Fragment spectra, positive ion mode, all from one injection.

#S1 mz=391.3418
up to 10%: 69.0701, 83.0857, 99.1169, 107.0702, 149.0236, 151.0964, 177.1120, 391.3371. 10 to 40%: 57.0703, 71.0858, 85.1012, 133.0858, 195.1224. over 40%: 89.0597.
Tentatively 2-[2-[2-(2-tetradecoxyethoxy)ethoxy]ethoxy]ethanol, CCCCCCCCCCCCCCOCCOCCOCCOCCO or a related isomer (C22H46O5, [M+H]+). Confidence 0.65. Retention 7.8 min.
Peaks:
  57.0703 C4H9+
  71.0858 C5H11+
  85.1012 C6H13+
  107.0702 C4H11O3+
  151.0964 C6H15O4+
  195.1224 C8H19O5+
  391.3371 C22H47O5+ (precursor)
Ranked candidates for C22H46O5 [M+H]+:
  2-[2-[2-(2-tetradecoxyethoxy)ethoxy]ethoxy]ethanol, CCCCCCCCCCCCCCOCCOCCOCCOCCO 65%
  something else 35%

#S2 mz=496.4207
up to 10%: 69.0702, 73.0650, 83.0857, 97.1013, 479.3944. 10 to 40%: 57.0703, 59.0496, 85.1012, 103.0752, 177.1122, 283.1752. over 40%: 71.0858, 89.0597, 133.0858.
Tentatively 3,6,9,12,15,18-Hexaoxadotriacontan-1-ol, CCCCCCCCCCCCCCOCCOCCOCCOCCOCCOCCO or a related isomer (C26H54O7, [M+NH4]+). Confidence 0.57. Retention 7.7 min.
Peaks:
  57.0703 C4H9+
  59.0496 C3H7O+
  69.0702 C5H9+
  71.0858 C5H11+
  73.0650 C4H9O+
  83.0857 C6H11+
  85.1012 C6H13+
  97.1013 C7H13+
  103.0752 C5H11O2+
  283.1752 C12H27O7+
  479.3944 C26H55O7+ (NH3 lost)
Ranked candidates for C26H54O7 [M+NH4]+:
  3,6,9,12,15,18-Hexaoxadotriacontan-1-ol, CCCCCCCCCCCCCCOCCOCCOCCOCCOCCOCCO 57%
  something else 43%

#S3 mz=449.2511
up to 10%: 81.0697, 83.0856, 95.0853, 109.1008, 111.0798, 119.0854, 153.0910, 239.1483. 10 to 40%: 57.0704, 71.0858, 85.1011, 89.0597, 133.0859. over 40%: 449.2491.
Ion formula probably C23H38NaO7+. A better scan would help confirm this. Confidence 0.77. Retention 7.6 min.
Peaks:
  57.0704 C4H9+
  71.0858 C5H11+
  81.0697 C6H9+
  83.0856 C6H11+
  85.1011 C6H13+
  89.0597 C4H9O2+
  95.0853 C7H11+
  109.1008 C8H13+
  111.0798 C7H11O+
  119.0854 C9H11+
  133.0859 C6H13O3+
  153.0910 C9H13O2+
  239.1483 C10H23O6+
  449.2491 C23H38NaO7+ (precursor)

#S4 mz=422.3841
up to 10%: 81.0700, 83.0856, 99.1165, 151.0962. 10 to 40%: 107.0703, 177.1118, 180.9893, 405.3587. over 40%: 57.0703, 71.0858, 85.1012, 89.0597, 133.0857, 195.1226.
Tentatively 2-[2-[2-(2-pentadecoxyethoxy)ethoxy]ethoxy]ethanol, CCCCCCCCCCCCCCCOCCOCCOCCOCCO or a related isomer (C23H48O5, [M+NH4]+). Confidence 0.53. Retention 7.7 min.
Peaks:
  57.0703 C4H9+
  71.0858 C5H11+
  81.0700 C6H9+
  83.0856 C6H11+
  85.1012 C6H13+
  99.1165 C7H15+
  107.0703 C4H11O3+
  151.0962 C6H15O4+
  195.1226 C8H19O5+
Ranked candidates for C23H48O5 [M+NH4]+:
  2-[2-[2-(2-pentadecoxyethoxy)ethoxy]ethoxy]ethanol, CCCCCCCCCCCCCCCOCCOCCOCCOCCO 40%
  something else 60%

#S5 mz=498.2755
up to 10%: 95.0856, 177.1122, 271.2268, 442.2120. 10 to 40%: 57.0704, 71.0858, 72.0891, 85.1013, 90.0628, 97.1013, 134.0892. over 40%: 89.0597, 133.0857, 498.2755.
Ion C24H42NaO9+, likely [M+Na]+ of C24H42O9; structure open. What was isolated is the M+1 isotope of that ion. Confidence 0.81. Retention 7.6 min.

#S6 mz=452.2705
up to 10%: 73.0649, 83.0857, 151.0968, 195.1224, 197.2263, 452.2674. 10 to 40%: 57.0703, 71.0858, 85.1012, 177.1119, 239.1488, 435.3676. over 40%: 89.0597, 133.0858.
Low-mass fragments fit 133.0858 C6H13O3+, 89.0597 C4H9O2+, 85.1012 C6H13+, 71.0858 C5H11+, 57.0703 C4H9+. Commonly read as 133.0858 (polyethylene glycol unit), 89.0597 (polyethylene glycol unit), though other structures fit. Retention 7.7 min.

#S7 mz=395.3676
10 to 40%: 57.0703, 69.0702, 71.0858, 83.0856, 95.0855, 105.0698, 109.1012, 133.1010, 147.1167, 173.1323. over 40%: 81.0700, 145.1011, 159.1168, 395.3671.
Ion C29H47+, likely [M+H-2H2O]+ of C29H50O2; structure open. Likely class: Steroids and steroid derivatives. Confidence 0.86. Retention 7.6 min.
Peaks:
  57.0703 C4H9+
  69.0702 C5H9+
  71.0858 C5H11+
  81.0700 C6H9+
  83.0856 C6H11+
  95.0855 C7H11+
  105.0698 C8H9+
  109.1012 C8H13+
  133.1010 C10H13+
  145.1011 C11H13+
  147.1167 C11H15+
  159.1168 C12H15+
  173.1323 C13H17+
  395.3671 C29H47+ (precursor)

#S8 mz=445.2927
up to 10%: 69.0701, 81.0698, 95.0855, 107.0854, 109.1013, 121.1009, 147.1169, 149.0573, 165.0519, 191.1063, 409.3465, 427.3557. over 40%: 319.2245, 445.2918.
Ion formula probably C25H42NaO5+. This ion alone may not settle the call. Confidence 0.62. Retention 7.7 min.
Peaks:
  69.0701 C5H9+
  81.0698 C6H9+
  95.0855 C7H11+
  107.0854 C8H11+
  109.1013 C8H13+
  147.1169 C11H15+
  149.0573 C7H10NaO2+
  165.0519 C7H10NaO3+
  191.1063 C12H15O2+
  319.2245 C18H32NaO3+
  445.2918 C25H42NaO5+ (precursor)

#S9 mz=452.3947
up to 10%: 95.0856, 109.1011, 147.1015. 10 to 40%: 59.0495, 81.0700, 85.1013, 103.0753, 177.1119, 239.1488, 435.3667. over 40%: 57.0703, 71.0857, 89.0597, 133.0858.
Tentatively CCCCCCCCCCCCCCOCCOCCOCCOCCOCCO or a related isomer (C24H50O6, [M+NH4]+). Confidence 0.52. Retention 7.8 min.
Peaks:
  57.0703 C4H9+
  59.0495 C3H7O+
  71.0857 C5H11+
  81.0700 C6H9+
  85.1013 C6H13+
  95.0856 C7H11+
  103.0753 C5H11O2+
  109.1011 C8H13+
  147.1015 C7H15O3+
  239.1488 C10H23O6+
  435.3667 C24H51O6+ (NH3 lost)
Ranked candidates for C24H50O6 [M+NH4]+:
  CCCCCCCCCCCCCCOCCOCCOCCOCCOCCO 52%
  something else 48%

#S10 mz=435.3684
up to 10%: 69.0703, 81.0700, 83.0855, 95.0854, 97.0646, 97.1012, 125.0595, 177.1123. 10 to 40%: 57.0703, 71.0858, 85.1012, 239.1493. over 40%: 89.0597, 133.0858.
Tentatively CCCCCCCCCCCCCCOCCOCCOCCOCCOCCO or a related isomer (C24H50O6, [M+H]+). Likely class: Organooxygen compounds. Confidence 0.53. Retention 7.7 min.
Peaks:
  57.0703 C4H9+
  69.0703 C5H9+
  71.0858 C5H11+
  81.0700 C6H9+
  83.0855 C6H11+
  85.1012 C6H13+
  95.0854 C7H11+
  97.0646 C6H9O+
  97.1012 C7H13+
  125.0595 C7H9O2+
  239.1493 C10H23O6+
Ranked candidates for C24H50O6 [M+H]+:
  CCCCCCCCCCCCCCOCCOCCOCCOCCOCCO 53%
  something else 47%

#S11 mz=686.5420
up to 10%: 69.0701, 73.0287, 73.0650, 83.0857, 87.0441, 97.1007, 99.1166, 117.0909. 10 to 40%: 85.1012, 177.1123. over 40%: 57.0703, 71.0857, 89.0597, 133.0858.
Tentatively CCCCCCCCCCCCCCCOCCOCCOCCOCCOCCOCCOCCOCCOCCOCCO or a related isomer (C35H72O11, [M+NH4]+). Confidence 0.53. Retention 7.6 min.
Peaks:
  57.0703 C4H9+
  69.0701 C5H9+
  71.0857 C5H11+
  73.0287 C3H5O2+
  73.0650 C4H9O+
  83.0857 C6H11+
  85.1012 C6H13+
  87.0441 C4H7O2+
  89.0597 C4H9O2+
  97.1007 C7H13+
  99.1166 C7H15+
  117.0909 C6H13O2+
  133.0858 C6H13O3+
  177.1123 C8H17O4+
Ranked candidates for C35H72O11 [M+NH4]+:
  CCCCCCCCCCCCCCCOCCOCCOCCOCCOCCOCCOCCOCCOCCOCCO 32%
  something else 68%

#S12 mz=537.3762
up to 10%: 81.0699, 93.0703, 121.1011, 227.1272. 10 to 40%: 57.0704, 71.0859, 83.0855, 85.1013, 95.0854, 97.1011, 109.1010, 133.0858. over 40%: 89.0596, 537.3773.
Low-mass fragments fit 133.0858 C6H13O3+, 109.1010 C8H13+, 97.1011 C7H13+, 95.0854 C7H11+, 93.0703 C7H9+, 89.0596 C4H9O2+, 85.1013 C6H13+, 83.0855 C6H11+, 81.0699 C6H9+, 71.0859 C5H11+. Commonly read as 133.0858 (polyethylene glycol unit), 89.0596 (polyethylene glycol unit), though other structures fit. Formula candidates: C29H54NaO7+ (score 0.16, explains 82%). Retention 7.7 min.

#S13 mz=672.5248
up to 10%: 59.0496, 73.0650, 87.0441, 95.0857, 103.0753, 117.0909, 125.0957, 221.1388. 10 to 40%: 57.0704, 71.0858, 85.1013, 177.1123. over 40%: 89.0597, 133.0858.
Tentatively CCCCCCCCCCCCCCOCCOCCOCCOCCOCCOCCOCCOCCOCCOCCO or a related isomer (C34H70O11, [M+NH4]+). Likely class: Organooxygen compounds. Confidence 0.59. Retention 7.6 min.
Peaks:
  57.0704 C4H9+
  59.0496 C3H7O+
  71.0858 C5H11+
  73.0650 C4H9O+
  85.1013 C6H13+
  87.0441 C4H7O2+
  89.0597 C4H9O2+
  95.0857 C7H11+
  103.0753 C5H11O2+
  117.0909 C6H13O2+
  125.0957 C8H13O+
  133.0858 C6H13O3+
  177.1123 C8H17O4+
  221.1388 C10H21O5+
Ranked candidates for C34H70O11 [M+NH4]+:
  CCCCCCCCCCCCCCOCCOCCOCCOCCOCCOCCOCCOCCOCCOCCO 59%
  something else 41%

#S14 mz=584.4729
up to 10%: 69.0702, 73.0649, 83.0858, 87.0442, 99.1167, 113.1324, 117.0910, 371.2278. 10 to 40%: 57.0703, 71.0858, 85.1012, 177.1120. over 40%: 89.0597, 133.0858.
Tentatively CCCCCCCCCCCCCCOCCOCCOCCOCCOCCOCCOCCOCCO or a related isomer (C30H62O9, [M+NH4]+). Likely class: Organooxygen compounds. Confidence 0.50. Retention 7.6 min.
Peaks:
  57.0703 C4H9+
  71.0858 C5H11+
  73.0649 C4H9O+
  85.1012 C6H13+
  87.0442 C4H7O2+
  89.0597 C4H9O2+
  99.1167 C7H15+
  117.0910 C6H13O2+
  133.0858 C6H13O3+
  177.1120 C8H17O4+
  371.2278 C16H35O9+
Ranked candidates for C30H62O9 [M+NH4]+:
  CCCCCCCCCCCCCCOCCOCCOCCOCCOCCOCCOCCOCCO 50%
  something else 50%

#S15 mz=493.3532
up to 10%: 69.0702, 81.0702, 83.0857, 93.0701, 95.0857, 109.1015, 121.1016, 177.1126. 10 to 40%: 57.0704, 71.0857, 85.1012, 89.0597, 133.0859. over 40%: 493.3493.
Ion formula probably C29H49O6+. A better scan would help confirm this. Confidence 0.59. Retention 7.7 min.
Peaks:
  57.0704 C4H9+
  69.0702 C5H9+
  71.0857 C5H11+
  81.0702 C6H9+
  83.0857 C6H11+
  85.1012 C6H13+
  93.0701 C7H9+
  95.0857 C7H11+
  109.1015 C8H13+
  493.3493 C29H49O6+ (precursor)

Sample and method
Source given for the study: environmental samples
Mass spectrometer: Q Exactive
Preparation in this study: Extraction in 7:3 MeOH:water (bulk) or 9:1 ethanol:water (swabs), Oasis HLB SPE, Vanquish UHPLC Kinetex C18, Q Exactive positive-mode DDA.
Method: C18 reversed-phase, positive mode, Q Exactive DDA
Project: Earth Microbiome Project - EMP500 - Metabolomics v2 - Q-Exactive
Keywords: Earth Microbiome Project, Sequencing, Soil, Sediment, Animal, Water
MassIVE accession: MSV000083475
